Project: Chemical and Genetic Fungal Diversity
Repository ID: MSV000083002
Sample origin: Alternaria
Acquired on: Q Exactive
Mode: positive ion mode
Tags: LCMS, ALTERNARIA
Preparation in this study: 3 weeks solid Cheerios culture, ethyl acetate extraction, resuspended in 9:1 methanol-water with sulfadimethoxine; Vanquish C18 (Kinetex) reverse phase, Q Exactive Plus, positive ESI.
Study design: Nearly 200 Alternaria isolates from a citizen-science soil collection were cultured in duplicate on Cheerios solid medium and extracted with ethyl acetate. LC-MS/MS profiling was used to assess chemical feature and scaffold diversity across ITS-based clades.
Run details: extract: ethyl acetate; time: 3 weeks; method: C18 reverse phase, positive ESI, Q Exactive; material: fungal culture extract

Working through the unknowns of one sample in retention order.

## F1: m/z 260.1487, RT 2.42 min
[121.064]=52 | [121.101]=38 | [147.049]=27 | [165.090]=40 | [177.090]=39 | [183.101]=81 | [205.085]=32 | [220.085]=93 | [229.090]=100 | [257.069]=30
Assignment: C12H22NO5+; most likely C12H18O5 as [M+NH4]+. No structure assigned. Confidence 0.99.

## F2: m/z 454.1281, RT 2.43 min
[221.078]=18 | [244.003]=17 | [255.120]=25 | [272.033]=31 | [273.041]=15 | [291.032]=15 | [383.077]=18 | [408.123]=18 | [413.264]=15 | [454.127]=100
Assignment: Likely iron adduct ion: FeC18H28N3O7+. A better scan would help confirm this. Confidence 0.58.

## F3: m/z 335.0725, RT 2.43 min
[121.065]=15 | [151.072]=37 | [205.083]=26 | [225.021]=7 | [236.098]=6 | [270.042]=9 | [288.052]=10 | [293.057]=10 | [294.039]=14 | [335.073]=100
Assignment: Ion formula probably C14H16NaO8+. Another ion of the same compound would help confirm this. Confidence 0.51.

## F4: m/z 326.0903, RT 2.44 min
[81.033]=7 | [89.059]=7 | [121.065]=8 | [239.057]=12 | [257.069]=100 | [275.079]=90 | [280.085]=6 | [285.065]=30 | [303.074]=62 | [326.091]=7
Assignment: Low-mass fragments fit 121.065 C8H9O+, 89.059 C4H9O2+, 81.033 C5H5O+.

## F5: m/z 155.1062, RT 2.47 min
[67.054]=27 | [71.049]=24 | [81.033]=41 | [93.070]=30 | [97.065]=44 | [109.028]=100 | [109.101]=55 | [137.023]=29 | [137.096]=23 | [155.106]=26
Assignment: Losses from the precursor: H2O to 137.096, CH2O2 to 109.101. C9H15O2+; most likely C9H14O2 as [M+H]+. No structure assigned. Confidence 0.74.

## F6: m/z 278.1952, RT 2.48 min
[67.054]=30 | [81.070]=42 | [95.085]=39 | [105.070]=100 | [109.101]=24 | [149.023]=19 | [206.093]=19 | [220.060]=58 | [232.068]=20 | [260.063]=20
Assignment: Ion formula probably C13H28NO5+. Another ion of the same compound would help confirm this. Confidence 0.90.

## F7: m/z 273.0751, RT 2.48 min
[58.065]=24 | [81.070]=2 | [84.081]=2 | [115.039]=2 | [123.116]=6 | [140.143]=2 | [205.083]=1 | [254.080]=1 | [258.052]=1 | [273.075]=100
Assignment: Ion formula probably C15H13O5+.

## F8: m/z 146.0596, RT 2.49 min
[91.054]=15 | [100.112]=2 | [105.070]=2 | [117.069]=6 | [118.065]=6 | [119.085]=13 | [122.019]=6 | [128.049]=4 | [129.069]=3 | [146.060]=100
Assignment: Losses from the precursor: H2O to 128.049, CO to 118.065. Ion formula probably C9H8NO+. Possibly formed in the source.
